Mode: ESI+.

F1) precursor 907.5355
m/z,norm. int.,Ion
553.222,100,
629.237,60,
907.534,50,precursor
554.226,40,
630.241,25,
597.212,11,C34H30N4NaO5+
555.227,8,
631.245,5,
Annotation: Best ion formula, uncertain: C55H72N4NaO6+. Observed at 12.9 min.
Candidates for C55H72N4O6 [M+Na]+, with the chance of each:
  Pheophytin-b, C=Cc1c(C)c2cc3nc(c4c5[nH]c(cc6nc(cc1[nH]2)C(C=O)=C6CC)c(C)c5C(=O)C4C(=O)OC)C(CCC(=O)OCC=C(C)CCCC(C)CCCC(C)CCCC(C)C)C3C (0.12)
  something else (0.88)

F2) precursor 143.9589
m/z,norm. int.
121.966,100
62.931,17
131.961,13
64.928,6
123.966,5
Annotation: Likely inorganic or metal-containing ion. Observed at 12.7 min.

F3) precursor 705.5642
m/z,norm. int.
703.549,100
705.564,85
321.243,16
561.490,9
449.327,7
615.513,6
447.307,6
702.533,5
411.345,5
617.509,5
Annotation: Best ion formula, uncertain: C41H78NaO7+. A better scan would help confirm this. Observed at 12.4 min.

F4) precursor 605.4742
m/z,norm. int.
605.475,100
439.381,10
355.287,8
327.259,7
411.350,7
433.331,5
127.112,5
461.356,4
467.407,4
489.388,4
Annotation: Ion formula C35H66NaO6+; adduct and structure open. Observed at 12.3 min.

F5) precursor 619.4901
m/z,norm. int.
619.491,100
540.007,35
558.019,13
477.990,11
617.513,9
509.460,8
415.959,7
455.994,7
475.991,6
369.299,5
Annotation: Ion formula C36H68NaO6+; adduct and structure open. A better scan would help confirm this. Observed at 12.9 min.

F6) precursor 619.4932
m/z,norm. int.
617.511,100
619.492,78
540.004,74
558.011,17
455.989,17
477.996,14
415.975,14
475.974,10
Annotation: Ion formula C36H68NaO6+; adduct and structure open. A better scan would help confirm this. Much of the strong signal is not assigned to this ion. Observed at 12.8 min.

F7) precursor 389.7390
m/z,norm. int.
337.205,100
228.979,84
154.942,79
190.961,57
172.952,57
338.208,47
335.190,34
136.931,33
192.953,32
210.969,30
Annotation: Likely inorganic or metal-containing ion. Observed at 13.2 min.

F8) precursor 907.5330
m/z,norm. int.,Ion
553.221,100,
629.236,47,
907.534,40,precursor
554.225,37,
630.240,19,
597.209,10,C34H30N4NaO5+
555.226,6,
628.229,4,
631.243,4,
Annotation: Best ion formula, uncertain: C55H72N4NaO6+. Observed at 12.9 min.
Candidates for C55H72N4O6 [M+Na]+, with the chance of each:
  Pheophytin-b, C=Cc1c(C)c2cc3nc(c4c5[nH]c(cc6nc(cc1[nH]2)C(C=O)=C6CC)c(C)c5C(=O)C4C(=O)OC)C(CCC(=O)OCC=C(C)CCCC(C)CCCC(C)CCCC(C)C)C3C (0.13)
  something else (0.87)

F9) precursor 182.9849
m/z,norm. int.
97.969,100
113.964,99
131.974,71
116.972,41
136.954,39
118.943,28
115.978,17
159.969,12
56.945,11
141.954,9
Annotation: Likely inorganic or metal-containing ion. Observed at 13.4 min.

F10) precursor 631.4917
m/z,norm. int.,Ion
631.492,100,precursor
515.407,12,C31H56NaO4+
327.251,11,
493.427,9,
328.258,8,
349.238,8,C21H33O4+
437.361,7,
494.438,6,
99.080,5,C6H11O+
Annotation: Best ion formula, uncertain: C37H68NaO6+. Observed at 12.4 min.

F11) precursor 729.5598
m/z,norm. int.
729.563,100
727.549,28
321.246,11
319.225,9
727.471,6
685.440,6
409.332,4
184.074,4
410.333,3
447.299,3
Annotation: Best ion formula, uncertain: C43H78NaO7+. A better scan would help confirm this. Observed at 12.2 min.

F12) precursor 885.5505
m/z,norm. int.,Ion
607.254,100,C35H35N4O6+
885.552,83,precursor
547.233,57,C33H31N4O4+
608.258,37,
606.246,21,C35H34N4O6+•
548.238,20,
609.263,9,
579.264,7,
857.556,5,C54H73N4O5+
549.240,5,
Annotation: Ion C55H73N4O6+, likely [M+H]+ of C55H72N4O6; structure open. Likely class: Tetrapyrroles and derivatives. Observed at 12.9 min.
Candidates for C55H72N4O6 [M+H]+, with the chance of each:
  C=CC1=C(C)C2=NC1=CC1=NC(=C(CC)C1=CO)C=c1[nH]c3c(c1C)C(=O)C(C(=O)OC)C=3C1=NC(=C2)C(C)C1CCC(=O)OCC=C(C)CCCC(C)CCCC(C)CCCC(C)C (0.30)
  C=CC1=C(C)C2=NC1=CC1=NC(=CC3=NC4=C(C5=NC(=C2)C(C)C5CCC(=O)OCC=C(C)CCCC(C)CCCC(C)CCCC(C)C)C(O)(C(=O)OC)C(=O)C4=C3C)C(CC)=C1C (0.07)
  C=CC1=C2C=C3N=C(C=c4[nH]c5c(c4C)C(=O)C(C(=O)OC)C=5C4=NC(=CC(=N2)C1=CO)C(C)C4CCC(=O)OCC=C(C)CCCC(C)CCCC(C)CCCC(C)C)C(CC)=C3C (0.04)
  something else (0.59)

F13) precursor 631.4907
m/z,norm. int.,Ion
631.492,100,precursor
327.252,12,
493.422,6,
437.364,6,
349.233,5,C19H34NaO4+
459.341,5,C27H48NaO4+
328.254,5,
438.357,3,
Annotation: Best ion formula, uncertain: C37H68NaO6+. Observed at 12.4 min.

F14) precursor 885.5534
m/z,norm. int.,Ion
885.555,100,precursor
612.258,10,C39H36N2O5+•
613.267,7,C39H37N2O5+
883.535,5,
Annotation: Ion C55H73N4O6+, likely [M+H]+ of C55H72N4O6; structure open. Likely class: Tetrapyrroles and derivatives. A better scan would help confirm this. Observed at 12.7 min.
Candidates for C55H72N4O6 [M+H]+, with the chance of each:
  C=CC1=C(C)C2=NC1=CC1=NC(=C(CC)C1=CO)C=c1[nH]c3c(c1C)C(=O)C(C(=O)OC)C=3C1=NC(=C2)C(C)C1CCC(=O)OCC=C(C)CCCC(C)CCCC(C)CCCC(C)C (0.30)
  C=CC1=C(C)C2=NC1=CC1=NC(=CC3=NC4=C(C5=NC(=C2)C(C)C5CCC(=O)OCC=C(C)CCCC(C)CCCC(C)CCCC(C)C)C(O)(C(=O)OC)C(=O)C4=C3C)C(CC)=C1C (0.05)
  C=CC1=C2C=C3N=C(C=c4[nH]c5c(c4C)C(=O)C(C(=O)OC)C=5C4=NC(=CC(=N2)C1=CO)C(C)C4CCC(=O)OCC=C(C)CCCC(C)CCCC(C)CCCC(C)C)C(CC)=C3C (0.03)
  something else (0.62)

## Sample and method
Source given for the study: food metagenome
Acquired on: maXis
Extract: ethanol-water (19:1)
Setting: solid material, frozen
Material: Peas_green_cooked_NS_as_to_form_NS_as_to_fat_added_in_cooking
Method: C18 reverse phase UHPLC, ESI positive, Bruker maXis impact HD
Food category: food_source_plant
Project: GFOP - Food - Beverage - Data set 1
Repository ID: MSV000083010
